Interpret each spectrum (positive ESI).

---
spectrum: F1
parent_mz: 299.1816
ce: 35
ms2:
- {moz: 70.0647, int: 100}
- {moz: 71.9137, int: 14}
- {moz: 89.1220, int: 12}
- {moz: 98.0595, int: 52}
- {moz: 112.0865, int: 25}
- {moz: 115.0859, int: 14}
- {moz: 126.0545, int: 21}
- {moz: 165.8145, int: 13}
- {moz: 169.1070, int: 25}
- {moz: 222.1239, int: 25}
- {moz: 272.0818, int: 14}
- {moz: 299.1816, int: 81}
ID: C12H23N6O3+; most likely C12H22N6O3 as [M+H]+. No structure assigned. Likely class: Carboxylic acids and derivatives. A better scan would help confirm this. Estimated probability 0.87. RT = 9.0 min.
Annotated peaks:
  299.1816 precursor
  169.1070 C7H13N4O+ (C5H10N2O2 lost)
  126.0545 C6H8NO2+ (C6H15N5O lost)
  115.0859 C5H11N2O+ (C7H12N4O2 lost)
  112.0865 C5H10N3+ (C7H13N3O3 lost)
  98.0595 C5H8NO+
  70.0647 C4H8N+
Ranked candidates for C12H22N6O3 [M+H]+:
  NC(=O)C(CCCN=C(N)N)NC(=O)CN1CCCC1=O (in silico) 7%
  NC(=O)C(CCCN=C(N)N)NC(=O)C1CCCN1C=O (in silico) 4%
  other 89%

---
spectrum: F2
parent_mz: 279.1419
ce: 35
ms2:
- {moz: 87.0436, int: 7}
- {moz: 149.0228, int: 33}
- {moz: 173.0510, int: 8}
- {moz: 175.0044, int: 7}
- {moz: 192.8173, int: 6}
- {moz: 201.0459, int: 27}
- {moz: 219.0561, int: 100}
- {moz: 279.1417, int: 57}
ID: Composition C11H20N4NaO3+; not identified further. Another ion of the same compound would help confirm this. The spectrum may be mixed. RT = 9.0 min

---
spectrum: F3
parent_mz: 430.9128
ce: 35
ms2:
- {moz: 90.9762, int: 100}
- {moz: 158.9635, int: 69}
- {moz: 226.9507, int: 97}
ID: Probably not a sample metabolite as such: salt cluster ion, C6H6O12Na7+. Estimated probability 0.84. RT = 9.0 min

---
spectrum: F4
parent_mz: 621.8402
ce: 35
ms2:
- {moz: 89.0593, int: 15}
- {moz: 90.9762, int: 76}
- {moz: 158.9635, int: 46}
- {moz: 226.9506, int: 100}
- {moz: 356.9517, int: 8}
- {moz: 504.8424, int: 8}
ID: Reads as inorganic or metal-containing ion. Estimated probability 0.80. RT = 8.9 min

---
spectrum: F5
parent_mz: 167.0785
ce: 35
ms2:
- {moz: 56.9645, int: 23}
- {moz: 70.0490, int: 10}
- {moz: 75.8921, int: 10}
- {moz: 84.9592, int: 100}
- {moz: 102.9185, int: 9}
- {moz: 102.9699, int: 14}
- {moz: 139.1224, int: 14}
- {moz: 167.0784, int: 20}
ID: Reads as inorganic or metal-containing ion. Estimated probability 0.80. RT = 9.0 min

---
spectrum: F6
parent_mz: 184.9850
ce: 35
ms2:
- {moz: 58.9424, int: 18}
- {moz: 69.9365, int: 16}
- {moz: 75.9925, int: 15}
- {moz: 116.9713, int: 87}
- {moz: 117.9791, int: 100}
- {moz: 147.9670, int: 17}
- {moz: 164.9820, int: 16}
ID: Reads as inorganic or metal-containing ion. Estimated probability 0.65. RT = 9.0 min

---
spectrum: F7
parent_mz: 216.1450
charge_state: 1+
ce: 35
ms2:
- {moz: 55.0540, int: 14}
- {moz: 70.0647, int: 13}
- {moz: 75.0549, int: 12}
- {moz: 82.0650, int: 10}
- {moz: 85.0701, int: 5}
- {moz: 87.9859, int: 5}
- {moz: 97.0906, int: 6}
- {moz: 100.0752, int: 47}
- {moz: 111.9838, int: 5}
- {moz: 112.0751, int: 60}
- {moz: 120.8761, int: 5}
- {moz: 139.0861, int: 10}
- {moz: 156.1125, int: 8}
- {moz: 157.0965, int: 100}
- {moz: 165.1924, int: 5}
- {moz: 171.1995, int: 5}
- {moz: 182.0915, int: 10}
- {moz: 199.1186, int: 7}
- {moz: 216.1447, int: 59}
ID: Tentatively NC(=O)CNC(=O)CCCCN=C(N)N (C8H17N5O2, [M+H]+). Likely class: Carboxylic acids and derivatives. Estimated probability 0.70. RT = 9.0 min.
Annotated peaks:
  216.1447 precursor
  199.1186 C8H15N4O2+ (NH3 lost)
  157.0965 C7H13N2O2+ (CH5N3 lost)
  156.1125 C7H14N3O+ (CH4N2O lost)
  139.0861 C7H11N2O+ (CH7N3O lost)
  112.0751 C6H10NO+ (C2H8N4O lost)
  100.0752 C5H10NO+ (C3H8N4O lost)
  82.0650 C5H8N+ (C3H10N4O2 lost)
  75.0549 C2H7N2O+ (C6H11N3O lost)
  70.0647 C4H8N+ (C4H10N4O2 lost)
  55.0540 C4H7+ (C4H11N5O2 lost)
Ranked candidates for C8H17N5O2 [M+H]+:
  NC(=O)CNC(=O)CCCCN=C(N)N 70%
  NCC(=O)NC(C=O)CCCN=C(N)N 5%
  other 25%

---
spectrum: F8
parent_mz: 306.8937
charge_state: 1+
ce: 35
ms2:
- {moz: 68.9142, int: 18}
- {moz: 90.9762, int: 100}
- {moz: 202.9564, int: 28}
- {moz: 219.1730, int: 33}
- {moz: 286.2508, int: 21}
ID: Reads as inorganic or metal-containing ion. Estimated probability 0.65. RT = 8.9 min

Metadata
Organism: Homo sapiens
Instrument: Obitrap ID-X Tribrid
This injection: method: HILIC, positive ESI, metabolomics; time: 790 days post-mortem; clinical group: deceased body donor; decomposition stage: Skeletonised; material: tibial bone
Data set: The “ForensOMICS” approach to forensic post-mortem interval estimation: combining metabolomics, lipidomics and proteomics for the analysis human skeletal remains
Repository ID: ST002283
